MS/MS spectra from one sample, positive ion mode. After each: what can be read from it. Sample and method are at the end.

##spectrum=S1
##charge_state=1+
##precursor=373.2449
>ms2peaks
69.0699/6 [C5H9+]
83.0604/8 [C4H7N2+]
84.0444/11 [C4H6NO+]
86.0964/100 [C5H12N+]
131.1180/13 [C6H15N2O+]
132.1019/5 [C6H14NO2+]
197.1284/5 [C10H17N2O2+]
225.1232/7 [C11H17N2O3+]
242.1497/40 [C11H20N3O3+]
243.1337/5 [C11H19N2O4+]
260.1602/6 [C11H22N3O4+]
373.2438/5 [precursor]
Result: [M+H]+ of C17H32N4O5; a weak lead is Gln-Leu-Ile, CCC(C)C(NC(=O)C(CC(C)C)NC(=O)C(N)CCC(N)=O)C(=O)O or something close to it. (p = 0.51). RT 4.0 min.

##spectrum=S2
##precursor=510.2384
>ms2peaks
56.0497/37 [C3H6N+]
61.0108/30 [C2H5S+]
72.0808/60 [C4H10N+]
87.0553/30 [C3H7N2O+]
104.0528/81 [C4H10NS+]
120.0808/52 [C8H10N+]
158.0998/71 [C8H16NS+]
200.0703/48
203.1211/90 [C9H19N2OS+]
231.1158/37 [C10H19N2O2S+]
246.0757/27
263.1024/45 [C13H15N2O4+]
280.1289/100 [C13H18N3O4+]
345.1588/25
Result: Ion C23H36N5O6S+, likely [M+H]+ of C23H35N5O6S; structure open. (p = 0.88). RT 4.1 min.
Possible structures for C23H35N5O6S [M+H]+ (probability): CSCCC(N)C(=O)NC(C(=O)NC(CC(N)=O)C(=O)NC(Cc1ccccc1)C(=O)O)C(C)C (in silico) 0.11; CSCCC(NC(=O)C(N)C(C)C)C(=O)NC(CC(N)=O)C(=O)NC(Cc1ccccc1)C(=O)O (in silico) 0.04; something else 0.85

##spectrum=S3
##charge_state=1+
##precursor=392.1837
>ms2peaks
56.0497/64 [C3H6N+]
61.0108/45 [C2H5S+]
72.0808/17 [C4H10N+]
84.0443/29 [C4H6NO+]
86.0964/38 [C5H12N+]
104.0528/100 [C4H10NS+]
132.1018/22 [C6H14NO2+]
159.1129/17 [C7H15N2O2+]
188.0731/59 [C8H14NO2S+]
197.1285/18 [C10H17N2O2+]
205.0971/16 [C11H13N2O2+]
233.0952/61 [C9H17N2O3S+]
243.1338/28 [C11H19N2O4+]
261.0901/85 [C10H17N2O4S+]
Result: [M+H]+ of C16H29N3O6S; a weak lead is Met-Glu-Leu, CSCCC(N)C(=O)NC(CCC(=O)O)C(=O)NC(CC(C)C)C(=O)O or something close to it. (p = 0.50). RT 3.9 min.
Possible structures for C16H29N3O6S [M+H]+ (probability): Met-Glu-Leu, CSCCC(N)C(=O)NC(CCC(=O)O)C(=O)NC(CC(C)C)C(=O)O 0.08; Met-Glu-Ile, CCC(C)C(NC(=O)C(CCC(=O)O)NC(=O)C(N)CCSC)C(=O)O 0.06; something else 0.86

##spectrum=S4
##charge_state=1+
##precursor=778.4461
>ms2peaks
60.0446/7 [C2H6NO+]
69.0700/8 [C5H9+]
84.0808/100 [C5H10N+]
86.0964/99 [C5H12N+]
87.0554/7 [C3H7N2O+]
129.1022/95 [C6H13N2O+]
173.1285/41 [C8H17N2O2+]
201.1233/16 [C9H17N2O3+]
242.1861/9 [C12H24N3O2+]
314.2074/8 [C15H28N3O4+]
465.2448/15
613.3673/6 [C27H49N8O8+]
761.4171/5 [C36H57N8O10+ loss of NH3]
778.4444/75 [precursor]
Result: Ion formula probably C36H60N9O10+. (p = 0.83). RT 3.9 min.
Possible structures for C36H59N9O10 [M+H]+ (probability): CC(C)CC(N)C(=O)NC(CCC(N)=O)C(=O)NC(C)C(=O)NC(Cc1ccccc1)C(=O)NC(CCCCN)C(=O)NC(C)C(=O)NC(C(=O)O)C(C)O 0.06; CCC(C)C(NC(=O)C(CCC(=O)O)NC(=O)C(CCCCN)NC(=O)C(Cc1ccccc1)NC(=O)C(N)CCCCN)C(=O)NC(CC(N)=O)C(=O)O (in silico) 0.05; CC(C)CC(NC(=O)C(Cc1ccccc1)NC(=O)CNC(=O)C(CCCCN)NC(=O)C(N)CCC(=O)O)C(=O)NCC(=O)NC(CCCCN)C(=O)O 0.04; something else 0.85

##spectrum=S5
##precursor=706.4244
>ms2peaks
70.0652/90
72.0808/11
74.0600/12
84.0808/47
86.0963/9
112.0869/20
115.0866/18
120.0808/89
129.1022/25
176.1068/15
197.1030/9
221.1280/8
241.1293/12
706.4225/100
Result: Fragments with one fitting formula: 129.1022 C6H13N2O+, 120.0808 C8H10N+, 115.0866 C5H11N2O+, 112.0869 C5H10N3+, 86.0963 C5H12N+, 84.0808 C5H10N+, 74.0600 C3H8NO+, 72.0808 C4H10N+, 70.0652 C4H8N+. Commonly read as 120.0808 (phenylalanine immonium), 84.0808 (lysine or pipecolate immonium), 70.0652 (proline immonium), though other structures fit. RT 3.9 min.

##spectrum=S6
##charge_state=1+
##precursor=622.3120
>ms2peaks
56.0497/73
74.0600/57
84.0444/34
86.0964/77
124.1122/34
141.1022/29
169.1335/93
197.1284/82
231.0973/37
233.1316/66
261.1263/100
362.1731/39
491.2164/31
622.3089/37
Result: Fragments with one fitting formula: 169.1335 C9H17N2O+, 141.1022 C7H13N2O+, 124.1122 C8H14N+, 86.0964 C5H12N+, 84.0444 C4H6NO+, 74.0600 C3H8NO+, 56.0497 C3H6N+. Commonly read as 86.0964 (leucine or isoleucine immonium), 84.0444 (glutamate or glutamine fragment), though other structures fit. Candidate ion formulas, none certain: C34H44N3O8+ (94% of fragment height). RT 4.0 min.

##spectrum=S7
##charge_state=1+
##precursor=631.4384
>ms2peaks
70.0651/7 [C4H8N+]
84.0808/3
86.0964/100 [C5H12N+]
132.1019/9 [C6H14NO2+]
157.1335/37 [C8H17N2O+]
185.1284/51 [C9H17N2O2+]
203.1390/3
316.2226/26 [C15H30N3O4+]
Result: Ion formula probably C30H59N6O8+. Another ion of the same compound would help confirm this. (p = 0.71). RT 4.1 min.

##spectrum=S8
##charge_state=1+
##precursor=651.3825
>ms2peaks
70.0652/32 [C4H8N+]
86.0964/17 [C5H12N+]
91.0542/8 [C7H7+]
95.0603/6 [C5H7N2+]
112.0870/9 [C5H10N3+]
113.0708/6 [C5H9N2O+]
115.0866/12 [C5H11N2O+]
119.0492/7 [C8H7O+]
136.0757/69 [C8H10NO+]
173.1284/9 [C8H17N2O2+]
199.1189/7 [C8H15N4O2+]
261.1235/4 [C14H17N2O3+]
303.1450/21 [C15H19N4O3+]
651.3814/100 [precursor]
Result: Ion formula probably C30H51N8O8+. (p = 0.59). RT 3.9 min.

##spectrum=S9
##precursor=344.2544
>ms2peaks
69.0699/4 [C5H9+]
86.0964/100 [C5H12N+]
199.1804/24 [C11H23N2O+]
227.1752/19 [C12H23N2O2+]
231.1701/7 [C11H23N2O3+]
Result: [M+H]+ of C17H33N3O4; a weak lead is Leu-Ile-Val, CCC(C)C(NC(=O)C(N)CC(C)C)C(=O)NC(C(=O)O)C(C)C or something close to it. (p = 0.52). RT 4.1 min.
Possible structures for C17H33N3O4 [M+H]+ (probability): Ile-Ile-Val, CCC(C)C(N)C(=O)NC(C(=O)NC(C(=O)O)C(C)C)C(C)CC 0.18; Leu-Ile-Val, CCC(C)C(NC(=O)C(N)CC(C)C)C(=O)NC(C(=O)O)C(C)C 0.07; Ile-Leu-Val, CCC(C)C(N)C(=O)NC(CC(C)C)C(=O)NC(C(=O)O)C(C)C 0.07; Leu-Leu-Val, CC(C)CC(N)C(=O)NC(CC(C)C)C(=O)NC(C(=O)O)C(C)C 0.05; something else 0.63

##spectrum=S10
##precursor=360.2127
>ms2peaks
69.0700/8 [C5H9+]
86.0964/100 [C5H12N+]
88.0393/3
132.1019/8 [C6H14NO2+]
141.1021/3
183.1129/6 [C9H15N2O2+]
201.1234/12 [C9H17N2O3+]
228.1344/4
229.1180/18 [C10H17N2O4+]
247.1283/10 [C10H19N2O5+]
Result: [M+H]+ of C16H29N3O6; a weak lead is Leu-Asp-Ile, CCC(C)C(NC(=O)C(CC(=O)O)NC(=O)C(N)CC(C)C)C(=O)O or something close to it. (p = 0.51). RT 4.0 min.
Possible structures for C16H29N3O6 [M+H]+ (probability): Ile-Asp-Ile, CCC(C)C(N)C(=O)NC(CC(=O)O)C(=O)NC(C(=O)O)C(C)CC 0.13; Leu-Asp-Ile, CCC(C)C(NC(=O)C(CC(=O)O)NC(=O)C(N)CC(C)C)C(=O)O 0.08; Ile-Asp-Leu, CCC(C)C(N)C(=O)NC(CC(=O)O)C(=O)NC(CC(C)C)C(=O)O 0.06; Leu-Asp-Leu, CC(C)CC(N)C(=O)NC(CC(=O)O)C(=O)NC(CC(C)C)C(=O)O 0.06; something else 0.67

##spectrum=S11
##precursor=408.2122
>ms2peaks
69.0700/8 [C5H9+]
72.0808/4
84.0444/14 [C4H6NO+]
86.0964/100 [C5H12N+]
102.0549/10 [C4H8NO2+]
120.0807/31 [C8H10N+]
166.0862/19 [C9H12NO2+]
182.0556/4
197.1280/4
210.0867/5 [C9H12N3O3+]
215.1388/30 [C10H19N2O3+]
231.1123/6 [C13H15N2O2+]
243.1335/33 [C11H19N2O4+]
277.1177/10 [C14H17N2O4+]
Result: [M+H]+ of C20H29N3O6; a weak lead is Ile-Glu-Phe, CCC(C)C(N)C(=O)NC(CCC(=O)O)C(=O)NC(Cc1ccccc1)C(=O)O or something close to it. (p = 0.53). RT 4.1 min.
Possible structures for C20H29N3O6 [M+H]+ (probability): Ile-Glu-Phe, CCC(C)C(N)C(=O)NC(CCC(=O)O)C(=O)NC(Cc1ccccc1)C(=O)O 0.34; Leu-Glu-Phe, CC(C)CC(N)C(=O)NC(CCC(=O)O)C(=O)NC(Cc1ccccc1)C(=O)O 0.09; Glu-Ile-Phe, CCC(C)C(NC(=O)C(N)CCC(=O)O)C(=O)NC(Cc1ccccc1)C(=O)O 0.04; something else 0.53

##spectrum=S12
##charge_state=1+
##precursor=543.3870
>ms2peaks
72.0808/16 [C4H10N+]
84.0808/100 [C5H10N+]
86.0964/20 [C5H12N+]
101.1073/6 [C5H13N2+]
129.1023/30 [C6H13N2O+]
155.1179/4
182.1287/6 [C9H16N3O+]
185.1647/7 [C10H21N2O+]
197.1646/4 [C11H21N2O+]
213.1594/4 [C11H21N2O2+]
295.2124/5
313.2229/6 [C15H29N4O3+]
412.2902/12
543.3863/67 [precursor]
Result: Ion C26H51N6O6+, likely [M+H]+ of C26H50N6O6; structure open. (p = 0.79). RT 3.9 min.
Possible structures for C26H50N6O6 [M+H]+ (probability): CC(C)CC(NC(=O)C(N)CCCCN)C(=O)NC(C(=O)NC(CC(C)C)C(=O)NC(C)C(=O)O)C(C)C 0.08; CC(C)CC(NC(=O)C(N)CCCCN)C(=O)NC(CC(C)C)C(=O)NC(CC(C)C)C(=O)NCC(=O)O 0.07; CCC(C)C(NC(=O)C(C)NC(=O)C(N)CCCCN)C(=O)NC(CC(C)C)C(=O)NC(C(=O)O)C(C)C (in silico) 0.04; something else 0.81

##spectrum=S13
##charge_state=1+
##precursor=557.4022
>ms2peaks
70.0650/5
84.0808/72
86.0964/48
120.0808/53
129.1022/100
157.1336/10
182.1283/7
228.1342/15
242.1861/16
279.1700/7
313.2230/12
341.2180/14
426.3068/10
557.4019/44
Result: Fragments with one fitting formula: 157.1336 C8H17N2O+, 129.1022 C6H13N2O+, 120.0808 C8H10N+, 86.0964 C5H12N+, 84.0808 C5H10N+. Commonly read as 120.0808 (phenylalanine immonium), 86.0964 (leucine or isoleucine immonium), 84.0808 (lysine or pipecolate immonium), though other structures fit. Candidate ion formulas, none certain: C27H53N6O6+ (100% of fragment height). RT 4.0 min.

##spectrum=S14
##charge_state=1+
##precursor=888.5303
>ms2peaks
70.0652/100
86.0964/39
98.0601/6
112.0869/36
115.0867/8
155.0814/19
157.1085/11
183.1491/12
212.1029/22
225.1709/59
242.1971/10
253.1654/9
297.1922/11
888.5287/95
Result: Fragments with one fitting formula: 157.1085 C6H13N4O+, 155.0814 C7H11N2O2+, 115.0867 C5H11N2O+, 112.0869 C5H10N3+, 98.0601 C5H8NO+, 86.0964 C5H12N+, 70.0652 C4H8N+. Commonly read as 86.0964 (leucine or isoleucine immonium), 70.0652 (proline immonium), though other structures fit. RT 4.1 min.

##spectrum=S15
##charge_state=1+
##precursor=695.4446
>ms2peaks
83.0604/5 [C4H7N2+]
86.0964/38 [C5H12N+]
93.0447/4
110.0713/100 [C5H8N3+]
152.0818/5 [C7H10N3O+]
179.0924/5
207.0875/6 [C9H11N4O2+]
225.0981/12 [C9H13N4O3+]
364.2338/13
451.2657/11 [C21H35N6O5+]
469.2758/11 [C21H37N6O6+]
546.3395/13 [C27H44N7O5+]
564.3500/10 [C27H46N7O6+]
695.4439/29 [precursor]
Result: Ion C33H59N8O8+, likely [M+H]+ of C33H58N8O8; structure open. (p = 0.74). RT 4.1 min.

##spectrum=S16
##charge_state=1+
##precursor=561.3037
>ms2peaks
70.0652/100 [C4H8N+]
86.0964/18 [C5H12N+]
87.0553/5 [C3H7N2O+]
120.0808/4 [C8H10N+]
167.0815/11 [C8H11N2O2+]
175.0869/4 [C10H11N2O+]
184.1080/5 [C8H14N3O2+]
200.0707/9 [C12H10NO2+]
212.1029/21 [C9H14N3O3+]
246.0756/7 [C13H12NO4+]
263.1023/5 [C13H15N2O4+]
280.1291/6 [C13H18N3O4+]
360.1549/5 [C18H22N3O5+]
377.1813/65 [C18H25N4O5+]
Result: Ion formula probably C27H41N6O7+. (p = 0.65). RT 4.0 min.

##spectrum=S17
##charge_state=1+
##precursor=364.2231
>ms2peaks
55.0545/6 [C4H7+]
72.0808/100 [C4H10N+]
120.0808/7 [C8H10N+]
160.0953/3
166.0863/6 [C9H12NO2+]
171.1491/35 [C9H19N2O+]
199.1441/27 [C10H19N2O2+]
205.1157/4
265.1539/3
Result: Likely Val-Val-Phe, CC(C)C(N)C(=O)NC(C(=O)NC(Cc1ccccc1)C(=O)O)C(C)C or a close isomer (C19H29N3O4, [M+H]+). Likely class: Polypeptides. (p = 0.76). RT 4.1 min.
Possible structures for C19H29N3O4 [M+H]+ (probability): Val-Val-Phe, CC(C)C(N)C(=O)NC(C(=O)NC(Cc1ccccc1)C(=O)O)C(C)C 0.76; something else 0.24

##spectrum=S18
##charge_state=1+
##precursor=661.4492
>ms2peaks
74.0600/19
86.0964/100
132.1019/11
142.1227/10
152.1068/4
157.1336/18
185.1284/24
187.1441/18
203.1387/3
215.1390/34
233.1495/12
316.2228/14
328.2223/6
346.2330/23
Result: Candidate ion formulas, none certain: C31H61N6O9+ (100% of fragment height). The first would be C31H60N6O9 as [M+H]+. If C31H61N6O9+: assigned ions: 346.2330 C16H32N3O5+, 328.2223 C16H30N3O4+, 316.2228 C15H30N3O4+, 233.1495 C10H21N2O4+, 215.1390 C10H19N2O3+, 187.1441 C9H19N2O2+, 185.1284 C9H17N2O2+, 157.1336 C8H17N2O+, 152.1068 C9H14NO+, 142.1227 C8H16NO+, 132.1019 C6H14NO2+, 86.0964 C5H12N+, 74.0600 C3H8NO+. RT 4.1 min.

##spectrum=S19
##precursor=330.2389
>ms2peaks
55.0545/6 [C4H7+]
70.0652/56 [C4H8N+]
72.0808/100 [C4H10N+]
84.0807/4
86.0964/12 [C5H12N+]
129.1024/5 [C6H13N2O+]
146.1174/5 [C7H16NO2+]
157.0972/7 [C7H13N2O2+]
171.1491/33 [C9H19N2O+]
185.0919/11 [C8H13N2O3+]
199.1440/26 [C10H19N2O2+]
231.1696/4
233.1492/8 [C10H21N2O4+ loss of C6H11N]
Result: Ion C16H32N3O4+, likely [M+H]+ of C16H31N3O4; structure open. (p = 0.96). RT 4.0 min.
Possible structures for C16H31N3O4 [M+H]+ (probability): Val-Val-Leu, CC(C)CC(NC(=O)C(NC(=O)C(N)C(C)C)C(C)C)C(=O)O 0.29; Val-Val-Ile, CCC(C)C(NC(=O)C(NC(=O)C(N)C(C)C)C(C)C)C(=O)O 0.18; something else 0.53

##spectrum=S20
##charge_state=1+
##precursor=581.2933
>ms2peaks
72.0808/100 [C4H10N+]
74.0600/35 [C3H8NO+]
120.0808/24 [C8H10N+]
129.1022/45 [C6H13N2O+]
141.0658/38 [C6H9N2O2+]
153.0657/13 [C7H9N2O2+]
166.0864/18 [C9H12NO2+]
198.0874/39 [C8H12N3O3+]
216.0984/10 [C8H14N3O4+]
267.1337/28 [C13H19N2O4+]
287.1709/40 [C12H23N4O4+]
315.1658/28
398.2030/10 [C17H28N5O6+]
416.2131/15 [C17H30N5O7+]
Result: Ion C26H41N6O9+, likely [M+H]+ of C26H40N6O9; structure open. (p = 0.71). RT 3.9 min.
Possible structures for C26H40N6O9 [M+H]+ (probability): CCC(C)C(NC(=O)C(N)CO)C(=O)NCC(=O)NCC(=O)NC(C(=O)NC(Cc1ccccc1)C(=O)O)C(C)O (in silico) 0.05; CC(C)C(NC(=O)C(CO)NC(=O)C(N)CCC(N)=O)C(=O)NC(C(=O)NC(Cc1ccccc1)C(=O)O)C(C)O (in silico) 0.04; CCC(C)C(N)C(=O)NC(Cc1ccccc1)C(=O)NC(C(=O)NC(CC(N)=O)C(=O)NC(CO)C(=O)O)C(C)O 0.03; something else 0.88

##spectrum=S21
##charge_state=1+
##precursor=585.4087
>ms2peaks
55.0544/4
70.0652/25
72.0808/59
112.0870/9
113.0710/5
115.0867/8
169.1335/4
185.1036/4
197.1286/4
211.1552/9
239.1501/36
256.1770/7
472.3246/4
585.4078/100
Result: Fragments with one fitting formula: 169.1335 C9H17N2O+, 115.0867 C5H11N2O+, 113.0710 C5H9N2O+, 112.0870 C5H10N3+, 72.0808 C4H10N+, 70.0652 C4H8N+, 55.0544 C4H7+. Commonly read as 70.0652 (proline immonium), though other structures fit. RT 4.0 min.

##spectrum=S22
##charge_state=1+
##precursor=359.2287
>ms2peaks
69.0699/11 [C5H9+]
86.0964/100 [C5H12N+]
87.0553/8 [C3H7N2O+]
98.0238/4
132.1017/4
138.0913/4 [C8H12NO+]
141.1022/15 [C7H13N2O+]
155.1178/13 [C8H15N2O+]
166.0863/5 [C9H12NO2+]
183.1128/9 [C9H15N2O2+]
200.1393/42 [C9H18N3O2+]
228.1341/29 [C10H18N3O3+]
246.1445/9 [C10H20N3O4+]
359.2289/4 [precursor]
Result: [M+H]+ of C16H30N4O5; a weak lead is Asn-Leu-Ile, CCC(C)C(NC(=O)C(CC(C)C)NC(=O)C(N)CC(N)=O)C(=O)O or something close to it. Likely class: Polypeptides. (p = 0.52). RT 3.9 min.

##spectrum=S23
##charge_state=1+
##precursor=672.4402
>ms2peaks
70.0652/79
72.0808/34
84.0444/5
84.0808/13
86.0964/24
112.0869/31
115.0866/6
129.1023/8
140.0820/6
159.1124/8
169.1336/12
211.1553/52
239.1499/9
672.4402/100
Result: Fragments with one fitting formula: 169.1336 C9H17N2O+, 159.1124 C7H15N2O2+, 140.0820 C6H10N3O+, 129.1023 C6H13N2O+, 115.0866 C5H11N2O+, 112.0869 C5H10N3+, 86.0964 C5H12N+, 84.0808 C5H10N+, 84.0444 C4H6NO+, 72.0808 C4H10N+, 70.0652 C4H8N+. Commonly read as 86.0964 (leucine or isoleucine immonium), 84.0808 (lysine or pipecolate immonium), 70.0652 (proline immonium), though other structures fit. RT 3.9 min.

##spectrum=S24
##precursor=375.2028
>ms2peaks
72.0808/10 [C4H10N+]
86.0964/55 [C5H12N+]
87.0997/10
130.0652/52 [C9H8N+]
132.0808/38 [C9H10N+]
158.0964/28 [C11H12N+]
159.0916/100 [C10H11N2+]
170.0600/53 [C11H8NO+]
213.1022/11 [C13H13N2O+]
230.1288/24 [C13H16N3O+]
241.0967/11 [C14H13N2O2+]
243.1330/12 [C11H19N2O4+]
258.1235/34 [C14H16N3O2+]
358.1755/17 [C19H24N3O4+ loss of NH3]
Result: [M+H]+ of C19H26N4O4; a weak lead is CC(NC(=O)C(N)Cc1c[nH]c2ccccc12)C(=O)NC(C(=O)O)C(C)C or something close to it. (p = 0.52). RT 4.0 min.
Possible structures for C19H26N4O4 [M+H]+ (probability): CC(NC(=O)C(N)Cc1c[nH]c2ccccc12)C(=O)NC(C(=O)O)C(C)C 0.52; something else 0.48

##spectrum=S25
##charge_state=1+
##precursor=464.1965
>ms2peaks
56.0498/17 [C3H6N+]
61.0108/15 [C2H5S+]
70.0652/25 [C4H8N+]
82.0651/28 [C5H8N+]
104.0528/20 [C4H10NS+]
127.0866/94 [C6H11N2O+]
132.0808/26 [C9H10N+]
146.0600/27 [C9H8NO+]
159.0917/18 [C10H11N2+]
175.0899/40 [C7H15N2OS+]
188.0705/70 [C11H10NO2+]
203.0848/20
205.0970/29 [C11H13N2O2+]
262.1183/100 [C13H16N3O3+]
Result: Ion C21H30N5O5S+, likely [M+H]+ of C21H29N5O5S; structure open. (p = 0.81). RT 4.0 min.

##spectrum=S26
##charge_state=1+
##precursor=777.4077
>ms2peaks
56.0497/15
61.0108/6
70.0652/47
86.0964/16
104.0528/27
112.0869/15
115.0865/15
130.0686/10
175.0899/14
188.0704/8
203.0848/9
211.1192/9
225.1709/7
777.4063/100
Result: Fragments with one fitting formula: 115.0865 C5H11N2O+, 112.0869 C5H10N3+, 86.0964 C5H12N+, 70.0652 C4H8N+, 56.0497 C3H6N+. Commonly read as 86.0964 (leucine or isoleucine immonium), 70.0652 (proline immonium), though other structures fit. RT 4.1 min.

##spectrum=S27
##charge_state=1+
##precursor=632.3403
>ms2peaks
70.0652/100 [C4H8N+]
72.0808/33 [C4H10N+]
84.0444/8 [C4H6NO+]
89.0709/9 [C3H9N2O+]
120.0808/9 [C8H10N+]
141.1022/31 [C7H13N2O+]
169.0972/30 [C8H13N2O2+]
169.1335/18 [C9H17N2O+]
197.1284/11 [C10H17N2O2+]
200.1028/12 [C8H14N3O3+]
268.1652/17 [C13H22N3O3+]
339.2023/12
467.2615/18 [C21H35N6O6+]
632.3392/54 [precursor]
Result: Ion C30H46N7O8+, likely [M+H]+ of C30H45N7O8; structure open. (p = 0.89). RT 3.9 min.
Possible structures for C30H45N7O8 [M+H]+ (probability): CC(N)C(=O)N1CCCC1C(=O)NC(C(=O)NC(CCC(N)=O)C(=O)NC(C)C(=O)NC(Cc1ccccc1)C(=O)O)C(C)C (in silico) 0.13; something else 0.87

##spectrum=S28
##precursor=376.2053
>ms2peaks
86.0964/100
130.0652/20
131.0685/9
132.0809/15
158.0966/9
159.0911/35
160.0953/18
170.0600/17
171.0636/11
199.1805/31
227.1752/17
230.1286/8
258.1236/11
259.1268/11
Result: Ion C19H27N4O4+, likely [M+H]+ of C19H26N4O4; structure open. The selected precursor is its M+1 isotope peak. (p = 0.75). RT 4.1 min.

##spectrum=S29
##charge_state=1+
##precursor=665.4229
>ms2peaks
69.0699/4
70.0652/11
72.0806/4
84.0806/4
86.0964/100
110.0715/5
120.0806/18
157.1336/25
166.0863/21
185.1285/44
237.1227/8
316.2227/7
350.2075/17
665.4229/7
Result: Fragments with one fitting formula: 166.0863 C9H12NO2+, 157.1336 C8H17N2O+, 120.0806 C8H10N+, 86.0964 C5H12N+, 70.0652 C4H8N+. Commonly read as 120.0806 (phenylalanine immonium), 86.0964 (leucine or isoleucine immonium), though other structures fit. Candidate ion formulas, none certain: C33H57N6O8+ (91% of fragment height). RT 4.1 min.

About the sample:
Sample origin: Homo sapiens
Mass spectrometer: Q Exactive
This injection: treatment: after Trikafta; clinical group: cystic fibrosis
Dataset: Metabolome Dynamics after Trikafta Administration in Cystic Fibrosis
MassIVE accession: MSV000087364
